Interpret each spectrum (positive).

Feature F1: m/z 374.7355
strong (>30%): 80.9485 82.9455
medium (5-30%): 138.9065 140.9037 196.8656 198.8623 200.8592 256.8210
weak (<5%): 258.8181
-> Likely inorganic or metal-containing ion. Eluted at 0.7 min.

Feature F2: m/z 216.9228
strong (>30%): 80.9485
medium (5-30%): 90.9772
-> Likely salt cluster ion: C2O2ClF3Na3+. Eluted at 0.7 min.

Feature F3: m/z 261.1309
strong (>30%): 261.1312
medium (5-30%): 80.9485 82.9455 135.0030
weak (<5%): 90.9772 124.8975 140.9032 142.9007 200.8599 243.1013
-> The ion is C10H22NaO6+. This ion alone may not settle the call. Eluted at 0.8 min.

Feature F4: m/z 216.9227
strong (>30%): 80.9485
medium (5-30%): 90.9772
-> Likely salt cluster ion: C2O2ClF3Na3+. Eluted at 0.9 min.

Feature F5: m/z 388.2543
strong (>30%): 89.0603 [C4H9O2+ from *CCOCCO] 133.0861 [C6H13O3+ from *CCOCCOCCO]
medium (5-30%): 80.9484 87.0446 [C4H7O2+] 177.1126 [C8H17O4+ from *CCOCCOCCOCCO] 371.2279 [C16H35O9+ (NH3 lost)]
weak (<5%): 82.9458 159.0825 221.1408 312.6882 327.2018
-> [M+NH4]+ of C16H34O9, probably Octaethylene glycol, OCCOCCOCCOCCOCCOCCOCCOCCO. Eluted at 0.9 min.
Chance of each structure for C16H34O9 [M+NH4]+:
- 89% Octaethylene glycol, OCCOCCOCCOCCOCCOCCOCCOCCO
- 11% something else

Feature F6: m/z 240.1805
strong (>30%): 89.0603 [C4H9O2+] 133.0861 195.1229 [C8H19O5+ (C2H7N lost)]
medium (5-30%): 90.0637 177.1119 [C8H17O4+ (C2H9NO lost)]
weak (<5%): 84.0814 103.0395 107.0707 [C4H11O3+ from *OCCOCCO] 134.0896 151.0971 [C6H15O4+ from *OCCOCCOCCO]
-> [M+NH4]+ of C10H22O5, probably 3,6,9,12-Tetraoxatetradecan-1-ol, CCOCCOCCOCCOCCO. Class: Organooxygen compounds. Eluted at 2.0 min.
Chance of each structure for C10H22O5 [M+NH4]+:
- 73% 3,6,9,12-Tetraoxatetradecan-1-ol, CCOCCOCCOCCOCCO
- 27% something else

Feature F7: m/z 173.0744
strong (>30%): 145.0431 [C5H9N2OS+ (C2H4 lost)] 173.0744 [precursor]
medium (5-30%): 100.0762 [C5H10NO+ (C2H3NS lost)] 117.0120 [C3H5N2OS+ (C4H8 lost)]
weak (<5%): 90.9039 99.0922 [C5H11N2+ (C2H2OS lost)] 117.1022 122.0194 149.9406 150.0144
-> Ion C7H13N2OS+, likely [M+H]+ of C7H12N2OS; structure open. Eluted at 2.1 min.
Chance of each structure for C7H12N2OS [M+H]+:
- 13% 3-ethyl-2-ethylimino-1,3-thiazolidin-4-one, CCN=C1SCC(=O)N1CC
- 9% 1,3-diethyl-2-sulfanylideneimidazolidin-4-one, CCN1CC(=O)N(CC)C1=S
- 78% something else

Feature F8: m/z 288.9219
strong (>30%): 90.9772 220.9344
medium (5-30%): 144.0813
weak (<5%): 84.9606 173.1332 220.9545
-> Likely inorganic or metal-containing ion. A better scan would help confirm this. Eluted at 2.3 min.

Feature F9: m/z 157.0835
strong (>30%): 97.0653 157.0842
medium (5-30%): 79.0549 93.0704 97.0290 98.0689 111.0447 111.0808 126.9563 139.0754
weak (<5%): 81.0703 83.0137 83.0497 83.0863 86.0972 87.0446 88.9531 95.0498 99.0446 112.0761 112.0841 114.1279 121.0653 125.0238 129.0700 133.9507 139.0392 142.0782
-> By mass alone: 112.0761 C6H10NO+, 111.0447 C6H7O2+, 99.0446 C5H7O2+, 97.0290 C5H5O2+, 83.0497 C5H7O+. Eluted at 2.5 min.

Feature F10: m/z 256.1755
strong (>30%): 89.0603 [C4H9O2+ from *CCOCCO] 133.0861 [C6H13O3+ from *CCOCCOCCO] 239.1490 [C10H23O6+ (NH3 lost)]
medium (5-30%): 84.9605 158.9279 176.9381 177.1123 [C8H17O4+ from *CCOCCOCCOCCO] 195.1232 [C8H19O5+ from *OCCOCCOCCOCCO] 204.9335 232.9281 250.9383
weak (<5%): 107.0706 151.0968 186.9233 194.9497 214.9181 222.9429
-> [M+NH4]+ of C10H22O6, probably pentaethylene glycol, OCCOCCOCCOCCOCCO. Class: Organooxygen compounds. Eluted at 2.6 min.
Chance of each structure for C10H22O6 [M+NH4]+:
- 89% pentaethylene glycol, OCCOCCOCCOCCOCCO
- 11% something else

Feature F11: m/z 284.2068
strong (>30%): 89.0603 [C4H9O2+] 103.0395 [C4H7O3+] 133.0861 [C6H13O3+] 239.1489 [C10H23O6+ (C2H7N lost)]
medium (5-30%): 87.0446 [C4H7O2+] 90.0637 99.0446 [C5H7O2+] 103.0757 [C5H11O2+] 119.0708 [C5H11O3+] 134.0898 147.0658 [C6H11O4+] 177.1124 191.0918 221.1018
weak (<5%): 107.0710 163.0974 195.1232 [C8H19O5+ (C4H11NO lost)] 196.1059
-> Ion C12H30NO6+, likely [M+NH4]+ of C12H26O6; structure open. Eluted at 2.6 min.

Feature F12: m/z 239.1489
strong (>30%): 89.0603 [C4H9O2+ from *CCOCCO] 133.0861 [C6H13O3+ from *CCOCCOCCO]
medium (5-30%): 216.0542 239.1491 [precursor]
weak (<5%): 81.0704 84.9603 87.0447 93.0701 95.0861 105.0339 [C7H5O+] 105.0705 109.0654 119.0858 121.1014 123.0806 139.0758 147.1168 161.0960 163.0753 175.0761 175.1122 175.1482 177.1110 179.1063 203.1066 221.0801 221.1167
-> [M+H]+ of C10H22O6, probably pentaethylene glycol, OCCOCCOCCOCCOCCO. Eluted at 2.7 min.
Chance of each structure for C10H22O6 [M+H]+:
- 86% pentaethylene glycol, OCCOCCOCCOCCOCCO
- 14% something else

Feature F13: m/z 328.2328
strong (>30%): 89.0603 [C4H9O2+] 133.0860 [C6H13O3+] 283.1750
medium (5-30%): 90.0635 103.0395 [C4H7O3+] 177.1123 [C8H17O4+] 265.1294
weak (<5%): 80.0167 80.9485 86.1040 87.0446 [C4H7O2+] 99.0450 [C5H7O2+] 103.0759 [C5H11O2+] 107.0712 125.0605 131.9402 134.0903 148.0609 169.1856 192.0178 195.1232 [C8H19O5+] 239.1487 312.6823 328.2311 [precursor]
-> [M+NH4]+ of C14H30O7; best candidate, uncertain: CCOCCOCCOCCOCCOCCOCCO. Eluted at 2.8 min.
Chance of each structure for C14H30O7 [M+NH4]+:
- 61% CCOCCOCCOCCOCCOCCOCCO
- 39% something else

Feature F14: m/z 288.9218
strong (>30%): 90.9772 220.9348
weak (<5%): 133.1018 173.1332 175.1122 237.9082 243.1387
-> Likely inorganic or metal-containing ion. A better scan would help confirm this. Eluted at 2.8 min.

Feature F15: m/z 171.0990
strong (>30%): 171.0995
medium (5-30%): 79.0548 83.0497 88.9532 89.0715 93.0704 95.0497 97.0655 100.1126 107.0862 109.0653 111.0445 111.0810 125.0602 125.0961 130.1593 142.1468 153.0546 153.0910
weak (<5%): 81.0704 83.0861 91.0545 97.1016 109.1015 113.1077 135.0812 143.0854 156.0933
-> By mass alone: 125.0602 C7H9O2+, 113.1077 C6H13N2+, 111.0445 C6H7O2+, 97.0655 C6H9O+, 95.0497 C6H7O+. Eluted at 2.9 min.

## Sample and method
Mass spectrometer: Q Exactive
Sample: run type: blank
Title: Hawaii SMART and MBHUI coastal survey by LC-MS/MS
